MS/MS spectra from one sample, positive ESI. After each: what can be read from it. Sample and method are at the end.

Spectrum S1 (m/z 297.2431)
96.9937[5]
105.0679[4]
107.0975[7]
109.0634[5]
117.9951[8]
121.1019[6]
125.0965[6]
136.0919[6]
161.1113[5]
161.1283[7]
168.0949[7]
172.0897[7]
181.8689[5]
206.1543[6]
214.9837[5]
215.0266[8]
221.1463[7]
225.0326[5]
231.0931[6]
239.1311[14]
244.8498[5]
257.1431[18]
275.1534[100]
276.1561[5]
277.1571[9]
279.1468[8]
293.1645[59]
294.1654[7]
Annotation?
The ion is C18H33O3+. This scan alone may not settle the call. Much of the strong signal is not assigned to this ion. tR 7.0 min.

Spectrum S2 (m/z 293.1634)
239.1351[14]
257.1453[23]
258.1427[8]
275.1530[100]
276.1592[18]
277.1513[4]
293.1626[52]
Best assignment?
Precursor loses H2O to 275.1530. Formula candidates: C19H21N2O+ (23% of fragment height). Top candidate: [M+H]+ of C19H20N2O. tR 7.0 min.

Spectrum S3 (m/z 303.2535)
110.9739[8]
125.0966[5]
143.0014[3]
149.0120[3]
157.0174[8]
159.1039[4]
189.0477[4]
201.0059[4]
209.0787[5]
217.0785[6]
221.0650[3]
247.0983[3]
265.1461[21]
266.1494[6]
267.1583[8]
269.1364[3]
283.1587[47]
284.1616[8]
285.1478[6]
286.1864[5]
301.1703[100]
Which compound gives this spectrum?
The ion is C17H35O4+. This scan alone may not settle the call. Much of the strong signal is not assigned to this ion. tR 7.2 min.

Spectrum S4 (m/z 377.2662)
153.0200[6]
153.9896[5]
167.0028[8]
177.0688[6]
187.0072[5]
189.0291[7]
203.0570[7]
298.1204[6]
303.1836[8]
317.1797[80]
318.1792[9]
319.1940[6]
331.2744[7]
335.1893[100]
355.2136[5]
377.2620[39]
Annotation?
The ion is C21H38NaO4+. Another ion of the same compound would help confirm this. Much of the strong signal is not assigned to this ion. tR 7.7 min.

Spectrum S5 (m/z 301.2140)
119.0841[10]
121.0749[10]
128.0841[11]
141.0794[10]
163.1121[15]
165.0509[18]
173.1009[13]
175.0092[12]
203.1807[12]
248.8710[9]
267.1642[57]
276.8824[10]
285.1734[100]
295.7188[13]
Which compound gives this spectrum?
Ion formula probably C18H30NaO2+. This scan alone may not settle the call. Much of the strong signal is not assigned to this ion. tR 7.7 min.

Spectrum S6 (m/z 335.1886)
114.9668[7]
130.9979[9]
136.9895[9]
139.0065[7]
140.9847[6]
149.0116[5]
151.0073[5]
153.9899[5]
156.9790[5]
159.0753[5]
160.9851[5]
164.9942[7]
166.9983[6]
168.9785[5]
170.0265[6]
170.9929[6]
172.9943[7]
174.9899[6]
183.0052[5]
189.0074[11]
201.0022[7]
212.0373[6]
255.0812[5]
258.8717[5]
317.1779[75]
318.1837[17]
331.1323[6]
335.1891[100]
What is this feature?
Precursor loses H2O to 317.1779. Formula candidates: C16H31O5S+ (41% of fragment height). tR 7.7 min.

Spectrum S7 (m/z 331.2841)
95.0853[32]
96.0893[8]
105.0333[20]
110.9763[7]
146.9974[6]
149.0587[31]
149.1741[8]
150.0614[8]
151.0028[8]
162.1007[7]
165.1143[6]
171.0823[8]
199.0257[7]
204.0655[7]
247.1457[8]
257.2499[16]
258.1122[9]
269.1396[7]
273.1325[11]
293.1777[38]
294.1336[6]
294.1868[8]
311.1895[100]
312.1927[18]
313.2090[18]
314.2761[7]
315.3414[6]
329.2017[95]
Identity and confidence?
The ion is C19H39O4+. This scan alone may not settle the call. Much of the strong signal is not assigned to this ion. tR 7.9 min.

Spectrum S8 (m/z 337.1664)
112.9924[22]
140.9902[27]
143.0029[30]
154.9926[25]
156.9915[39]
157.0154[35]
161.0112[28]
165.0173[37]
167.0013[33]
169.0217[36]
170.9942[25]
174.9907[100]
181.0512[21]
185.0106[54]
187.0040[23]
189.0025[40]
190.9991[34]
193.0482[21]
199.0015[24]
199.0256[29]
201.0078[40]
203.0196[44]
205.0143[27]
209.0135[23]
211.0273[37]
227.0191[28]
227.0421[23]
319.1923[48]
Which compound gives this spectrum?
Reads as metal adduct ion. This scan alone may not settle the call. tR 8.1 min.

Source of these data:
Organism: Homo sapiens
Mass spectrometer: maXis
Method: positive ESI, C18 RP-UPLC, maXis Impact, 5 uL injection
Material: breast milk
Clinical group: healthy
Extract: methanol-water (4:1)
Tags: breast milk, GNPS, SEED CMI
Accession: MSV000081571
